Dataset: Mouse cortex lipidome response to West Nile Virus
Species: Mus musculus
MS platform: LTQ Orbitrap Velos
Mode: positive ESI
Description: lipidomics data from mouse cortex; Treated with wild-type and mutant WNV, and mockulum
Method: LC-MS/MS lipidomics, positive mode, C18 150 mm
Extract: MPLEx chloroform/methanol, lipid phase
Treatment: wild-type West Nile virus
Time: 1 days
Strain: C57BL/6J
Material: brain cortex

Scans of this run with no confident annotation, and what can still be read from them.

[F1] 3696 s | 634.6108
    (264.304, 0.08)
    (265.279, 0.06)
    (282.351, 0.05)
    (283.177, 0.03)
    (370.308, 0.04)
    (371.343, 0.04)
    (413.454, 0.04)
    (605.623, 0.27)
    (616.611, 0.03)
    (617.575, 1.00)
Tentative composition C41H80NO3+. A better scan would help confirm this.

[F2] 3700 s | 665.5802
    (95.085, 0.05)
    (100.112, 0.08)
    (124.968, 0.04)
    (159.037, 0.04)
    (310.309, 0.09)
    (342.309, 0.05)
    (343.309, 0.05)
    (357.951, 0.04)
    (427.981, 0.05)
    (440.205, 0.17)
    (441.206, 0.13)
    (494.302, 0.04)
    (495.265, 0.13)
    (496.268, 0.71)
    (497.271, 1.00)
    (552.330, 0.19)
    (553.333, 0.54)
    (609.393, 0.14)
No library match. No confident formula. Small ions: 100.112 C6H14N+, 95.085 C7H11+.

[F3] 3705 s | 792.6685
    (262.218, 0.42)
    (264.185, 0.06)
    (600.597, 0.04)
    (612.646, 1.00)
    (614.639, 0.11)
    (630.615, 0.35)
Composition C48H90NO7+; not identified further. A better scan would help confirm this.

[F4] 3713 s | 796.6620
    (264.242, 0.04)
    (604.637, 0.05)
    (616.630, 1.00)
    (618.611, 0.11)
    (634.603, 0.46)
Composition C47H90NO8+; not identified further. A better scan would help confirm this.

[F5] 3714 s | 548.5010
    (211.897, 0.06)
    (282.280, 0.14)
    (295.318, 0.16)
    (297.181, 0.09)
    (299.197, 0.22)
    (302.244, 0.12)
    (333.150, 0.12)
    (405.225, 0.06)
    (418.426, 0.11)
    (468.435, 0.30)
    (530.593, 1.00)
Tentative composition C35H66NO3+. A better scan would help confirm this.

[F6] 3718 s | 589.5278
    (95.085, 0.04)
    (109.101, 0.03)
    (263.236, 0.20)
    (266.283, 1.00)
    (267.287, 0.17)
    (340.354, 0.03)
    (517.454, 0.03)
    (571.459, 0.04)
Tentative composition C37H69N2O3+. This ion alone may not settle the call. Confidence 0.73.
Annotated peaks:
- 95.085: C7H11+
- 263.236: C18H31O+
- 266.283: C18H36N+

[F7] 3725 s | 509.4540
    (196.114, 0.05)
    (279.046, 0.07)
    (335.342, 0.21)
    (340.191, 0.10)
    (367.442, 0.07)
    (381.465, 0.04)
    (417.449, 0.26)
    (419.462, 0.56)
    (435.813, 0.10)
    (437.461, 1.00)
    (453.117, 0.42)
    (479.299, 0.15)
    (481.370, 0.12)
Tentative composition C32H61O4+. A better scan would help confirm this.

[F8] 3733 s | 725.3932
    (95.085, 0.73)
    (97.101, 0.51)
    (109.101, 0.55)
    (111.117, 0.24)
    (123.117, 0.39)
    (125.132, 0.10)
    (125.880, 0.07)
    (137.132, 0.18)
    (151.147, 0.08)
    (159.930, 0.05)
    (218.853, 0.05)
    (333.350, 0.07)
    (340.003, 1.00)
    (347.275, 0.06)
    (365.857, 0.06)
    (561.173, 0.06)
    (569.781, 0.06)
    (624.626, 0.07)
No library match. No confident formula. Small ions: 151.147 C11H19+, 137.132 C10H17+, 125.132 C9H17+, 123.117 C9H15+, 111.117 C8H15+, 109.101 C8H13+, 97.101 C7H13+, 95.085 C7H11+.

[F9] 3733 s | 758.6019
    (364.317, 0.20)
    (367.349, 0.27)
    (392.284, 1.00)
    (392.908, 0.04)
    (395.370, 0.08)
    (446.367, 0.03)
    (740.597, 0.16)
Tentative composition C43H85NO7P+. Confidence 0.72.
Annotated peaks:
- 740.597: C43H83NO6P+ (H2O lost)

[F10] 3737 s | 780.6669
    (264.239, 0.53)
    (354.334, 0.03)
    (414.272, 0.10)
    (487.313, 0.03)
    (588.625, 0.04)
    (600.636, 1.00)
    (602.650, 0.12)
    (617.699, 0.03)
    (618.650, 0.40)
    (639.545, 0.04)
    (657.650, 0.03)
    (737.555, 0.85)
Composition C47H90NO7+; not identified further. A better scan would help confirm this.

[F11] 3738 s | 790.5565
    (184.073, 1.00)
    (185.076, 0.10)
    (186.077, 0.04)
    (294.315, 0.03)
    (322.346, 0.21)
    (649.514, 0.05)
C42H81NO10P+; most likely C42H80NO10P as [M+H]+. No structure assigned. Likely class: Glycerophospholipids. A better scan would help confirm this. Confidence 0.83.
Annotated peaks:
- 184.073: C5H15NO4P+
- 322.346: C22H44N+
- 649.514: C36H74O7P+ (C6H7NO3 lost)

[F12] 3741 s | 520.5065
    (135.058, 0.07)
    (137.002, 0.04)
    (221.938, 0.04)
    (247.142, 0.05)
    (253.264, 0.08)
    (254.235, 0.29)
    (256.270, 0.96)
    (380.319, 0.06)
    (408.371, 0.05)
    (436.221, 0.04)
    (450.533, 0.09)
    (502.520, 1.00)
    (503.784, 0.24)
Composition C34H66NO2+; not identified further. A better scan would help confirm this. Some main peaks are unassigned, so the spectrum may be mixed.

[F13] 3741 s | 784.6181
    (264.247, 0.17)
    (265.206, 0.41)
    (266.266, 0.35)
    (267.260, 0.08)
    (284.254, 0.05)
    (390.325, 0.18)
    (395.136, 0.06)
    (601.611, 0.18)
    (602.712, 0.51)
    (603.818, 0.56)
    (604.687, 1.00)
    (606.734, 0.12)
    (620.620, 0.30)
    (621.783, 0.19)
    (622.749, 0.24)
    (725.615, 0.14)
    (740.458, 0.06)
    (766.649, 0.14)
Tentative composition C45H87NO7P+. Some main peaks are unassigned, so the spectrum may be mixed.

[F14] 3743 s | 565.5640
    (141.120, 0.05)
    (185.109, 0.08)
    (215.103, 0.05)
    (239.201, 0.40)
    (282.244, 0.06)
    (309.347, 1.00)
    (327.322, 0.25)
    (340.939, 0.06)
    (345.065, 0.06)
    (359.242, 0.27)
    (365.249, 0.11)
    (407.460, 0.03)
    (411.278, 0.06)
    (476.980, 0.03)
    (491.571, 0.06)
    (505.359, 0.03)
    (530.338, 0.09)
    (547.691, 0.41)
Composition C36H73N2O2+; not identified further. A better scan would help confirm this.

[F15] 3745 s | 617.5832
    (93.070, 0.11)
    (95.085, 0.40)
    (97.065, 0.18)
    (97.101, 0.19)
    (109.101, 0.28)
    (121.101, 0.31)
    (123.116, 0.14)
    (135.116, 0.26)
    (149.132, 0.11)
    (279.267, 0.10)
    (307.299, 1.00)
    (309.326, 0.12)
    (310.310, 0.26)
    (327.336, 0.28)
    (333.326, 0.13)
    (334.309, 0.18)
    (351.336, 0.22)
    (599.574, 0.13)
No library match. Formula candidates: C41H77O3+ 0.89. Top candidate: [M+H]+ of C41H76O3. If C41H77O3+: fragment formulas: 599.574 C41H75O2+, 307.299 C21H39O+, 279.267 C19H35O+, 149.132 C11H17+, 135.116 C10H15+, 123.116 C9H15+, 121.101 C9H13+, 109.101 C8H13+, 97.101 C7H13+, 97.065 C6H9O+, 95.085 C7H11+, 93.070 C7H9+. Losses from the precursor: H2O to 599.574.

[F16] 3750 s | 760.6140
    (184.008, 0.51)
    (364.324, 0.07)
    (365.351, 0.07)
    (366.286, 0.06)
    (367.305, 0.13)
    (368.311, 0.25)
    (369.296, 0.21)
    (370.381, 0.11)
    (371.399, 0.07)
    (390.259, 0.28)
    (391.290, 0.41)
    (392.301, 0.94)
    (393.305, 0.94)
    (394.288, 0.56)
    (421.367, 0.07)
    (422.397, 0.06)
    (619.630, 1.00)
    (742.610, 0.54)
Tentative composition C43H87NO7P+. A better scan would help confirm this.

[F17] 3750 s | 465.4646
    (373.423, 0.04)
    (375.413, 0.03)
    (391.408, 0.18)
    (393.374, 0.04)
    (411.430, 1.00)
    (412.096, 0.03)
Tentative composition C31H61O2+. This ion alone may not settle the call.

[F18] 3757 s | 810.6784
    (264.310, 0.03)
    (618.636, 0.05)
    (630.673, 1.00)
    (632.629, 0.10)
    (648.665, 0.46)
Tentative composition C48H92NO8+. A better scan would help confirm this.

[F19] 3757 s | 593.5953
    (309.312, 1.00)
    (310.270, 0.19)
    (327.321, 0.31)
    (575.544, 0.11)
Tentative composition C38H77N2O2+. A better scan would help confirm this. Some main peaks are unassigned, so the spectrum may be mixed.

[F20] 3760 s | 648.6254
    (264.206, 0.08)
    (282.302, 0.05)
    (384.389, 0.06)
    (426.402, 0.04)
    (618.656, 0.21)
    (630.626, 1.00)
Tentative composition C42H82NO3+. A better scan would help confirm this. Some main peaks are unassigned, so the spectrum may be mixed.

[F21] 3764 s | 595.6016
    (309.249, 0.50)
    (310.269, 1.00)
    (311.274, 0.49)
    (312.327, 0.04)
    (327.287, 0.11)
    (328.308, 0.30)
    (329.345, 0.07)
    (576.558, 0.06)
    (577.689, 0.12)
Tentative composition C38H77N2O2+. What was isolated is the M+2 isotope of that ion.

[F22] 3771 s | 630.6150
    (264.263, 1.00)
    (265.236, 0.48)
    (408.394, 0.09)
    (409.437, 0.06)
Tentative composition C42H80NO2+.

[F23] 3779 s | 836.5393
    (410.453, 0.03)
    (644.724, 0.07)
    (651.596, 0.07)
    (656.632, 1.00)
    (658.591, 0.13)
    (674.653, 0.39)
Tentative composition C46H79NO10P+. A better scan would help confirm this. Some main peaks are unassigned, so the spectrum may be mixed.

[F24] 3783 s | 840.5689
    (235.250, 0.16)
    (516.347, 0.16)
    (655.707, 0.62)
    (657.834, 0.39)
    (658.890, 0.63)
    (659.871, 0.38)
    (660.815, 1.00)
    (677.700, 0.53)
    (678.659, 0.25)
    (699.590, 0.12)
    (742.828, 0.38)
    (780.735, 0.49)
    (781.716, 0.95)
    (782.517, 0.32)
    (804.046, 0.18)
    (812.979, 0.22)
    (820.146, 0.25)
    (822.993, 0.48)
Tentative composition C46H83NO10P+.

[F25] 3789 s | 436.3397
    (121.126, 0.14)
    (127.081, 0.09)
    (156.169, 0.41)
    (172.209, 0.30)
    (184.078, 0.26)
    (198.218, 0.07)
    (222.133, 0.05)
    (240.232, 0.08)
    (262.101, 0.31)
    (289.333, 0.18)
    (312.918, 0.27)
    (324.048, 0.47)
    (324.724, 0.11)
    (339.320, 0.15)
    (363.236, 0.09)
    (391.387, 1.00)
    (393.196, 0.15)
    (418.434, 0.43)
Tentative composition C26H46NO4+. A better scan would help confirm this.
